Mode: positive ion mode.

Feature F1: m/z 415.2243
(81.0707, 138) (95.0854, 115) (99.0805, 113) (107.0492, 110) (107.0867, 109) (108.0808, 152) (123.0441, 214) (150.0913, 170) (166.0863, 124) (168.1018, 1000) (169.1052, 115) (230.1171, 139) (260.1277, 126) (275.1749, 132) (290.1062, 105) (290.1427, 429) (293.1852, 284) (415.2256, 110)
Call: Ion formula probably C23H31N2O5+. Retention 3.6 min.
Annotated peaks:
415.2256 = C23H31N2O5+ (precursor)
293.1852 = C16H25N2O3+
275.1749 = C16H23N2O2+
260.1277 = C15H18NO3+
230.1171 = C14H16NO2+
168.1018 = C9H14NO2+
166.0863 = C9H12NO2+
150.0913 = C9H12NO+
123.0441 = C7H7O2+
108.0808 = C7H10N+
107.0492 = C7H7O+
99.0805 = C6H11O+
95.0854 = C7H11+
81.0707 = C6H9+

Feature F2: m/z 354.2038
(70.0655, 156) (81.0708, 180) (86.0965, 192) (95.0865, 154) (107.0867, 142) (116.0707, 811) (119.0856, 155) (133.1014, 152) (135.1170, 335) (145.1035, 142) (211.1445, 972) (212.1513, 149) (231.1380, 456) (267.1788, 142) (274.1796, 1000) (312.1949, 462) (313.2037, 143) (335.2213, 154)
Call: Ion formula probably C17H28N3O5+. Retention 3.4 min.
Annotated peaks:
231.1380 = C15H19O2+
211.1445 = C11H19N2O2+
135.1170 = C10H15+
133.1014 = C10H13+
119.0856 = C9H11+
116.0707 = C5H10NO2+
95.0865 = C7H11+
86.0965 = C5H12N+
81.0708 = C6H9+
70.0655 = C4H8N+

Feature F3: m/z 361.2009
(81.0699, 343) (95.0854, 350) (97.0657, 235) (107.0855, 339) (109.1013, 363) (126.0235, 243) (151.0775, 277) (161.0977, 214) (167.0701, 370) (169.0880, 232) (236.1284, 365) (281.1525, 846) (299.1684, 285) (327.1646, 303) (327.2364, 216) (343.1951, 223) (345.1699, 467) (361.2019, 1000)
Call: Ion formula C21H29O5+; adduct and structure open. Retention 3.5 min.

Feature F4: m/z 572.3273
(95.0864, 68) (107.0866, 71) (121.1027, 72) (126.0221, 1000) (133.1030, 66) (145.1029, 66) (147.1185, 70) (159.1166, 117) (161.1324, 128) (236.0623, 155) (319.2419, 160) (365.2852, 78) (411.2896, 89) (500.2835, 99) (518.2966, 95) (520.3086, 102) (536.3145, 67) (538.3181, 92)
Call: Ion C29H50NO8S+, likely [M+H]+ of C29H49NO8S; structure open. Class: Steroids and steroid derivatives. Retention 3.6 min.
Annotated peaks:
518.2966 = C29H44NO5S+
500.2835 = C29H42NO4S+
411.2896 = C27H39O3+
161.1324 = C12H17+
159.1166 = C12H15+
126.0221 = C2H8NO3S+
107.0866 = C8H11+
95.0864 = C7H11+

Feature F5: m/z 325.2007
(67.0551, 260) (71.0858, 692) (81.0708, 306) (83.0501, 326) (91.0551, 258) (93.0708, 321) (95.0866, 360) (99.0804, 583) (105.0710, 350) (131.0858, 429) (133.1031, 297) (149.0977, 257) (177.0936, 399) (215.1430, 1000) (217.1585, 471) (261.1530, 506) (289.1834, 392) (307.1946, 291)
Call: Ion C18H29O5+, likely [M+H]+ of C18H28O5; structure open. Retention 3.3 min.
Annotated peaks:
217.1585 = C15H21O+
215.1430 = C15H19O+
131.0858 = C10H11+
99.0804 = C6H11O+
95.0866 = C7H11+
93.0708 = C7H9+
91.0551 = C7H7+
83.0501 = C5H7O+
81.0708 = C6H9+
71.0858 = C5H11+
67.0551 = C5H7+

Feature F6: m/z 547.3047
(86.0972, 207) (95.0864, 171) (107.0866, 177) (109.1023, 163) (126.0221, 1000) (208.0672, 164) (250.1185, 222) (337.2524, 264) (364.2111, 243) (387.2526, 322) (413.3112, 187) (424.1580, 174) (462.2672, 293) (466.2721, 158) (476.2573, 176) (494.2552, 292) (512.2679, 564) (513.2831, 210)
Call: Ion formula probably C26H47N2O8S+. Class: Steroids and steroid derivatives. Retention 3.5 min.
Annotated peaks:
512.2679 = C26H42NO7S+
494.2552 = C26H40NO6S+
476.2573 = C22H40N2O7S+•
413.3112 = C24H45O3S+
387.2526 = C24H35O4+
364.2111 = C20H30NO5+
208.0672 = C10H12N2OS+•
126.0221 = C2H8NO3S+
107.0866 = C8H11+
95.0864 = C7H11+
86.0972 = C5H12N+

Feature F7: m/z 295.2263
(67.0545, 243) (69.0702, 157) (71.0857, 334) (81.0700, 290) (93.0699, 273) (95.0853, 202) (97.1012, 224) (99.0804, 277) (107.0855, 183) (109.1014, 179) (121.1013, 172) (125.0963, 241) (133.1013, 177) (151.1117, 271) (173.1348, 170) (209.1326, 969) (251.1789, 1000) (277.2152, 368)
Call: Ion formula C18H31O3+; adduct and structure open. Retention 3.6 min.
Annotated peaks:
277.2152 = C18H29O2+
151.1117 = C10H15O+
133.1013 = C10H13+
125.0963 = C8H13O+
121.1013 = C9H13+
109.1014 = C8H13+
107.0855 = C8H11+
99.0804 = C6H11O+
97.1012 = C7H13+
95.0853 = C7H11+
93.0699 = C7H9+
81.0700 = C6H9+
71.0857 = C5H11+
69.0702 = C5H9+
67.0545 = C5H7+

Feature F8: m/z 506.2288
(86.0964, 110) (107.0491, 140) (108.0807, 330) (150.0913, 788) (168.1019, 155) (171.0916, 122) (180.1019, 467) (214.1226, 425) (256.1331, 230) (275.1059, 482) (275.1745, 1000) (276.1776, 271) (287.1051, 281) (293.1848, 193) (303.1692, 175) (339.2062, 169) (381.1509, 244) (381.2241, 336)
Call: Small ions: 171.0916 C11H11N2+, 108.0807 C7H10N+, 86.0964 C5H12N+. Formula: undetermined. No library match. Retention 3.3 min.

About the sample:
Source: Mus musculus
Acquired on: Q-Exactive
Preparation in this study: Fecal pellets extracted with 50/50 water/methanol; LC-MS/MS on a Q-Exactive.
Sample metadata: material: feces; setting: On counter; treatment: room air control; latitude and longitude as deposited: 32.84 N, 117.26 W; genotype: LDLR knockout; cage: 3; medium: high-fat diet; extract: 50/50 water/methanol; time: collection 3; dose: 8 weeks
Project: Mouse Fecal Metabolites
Accession: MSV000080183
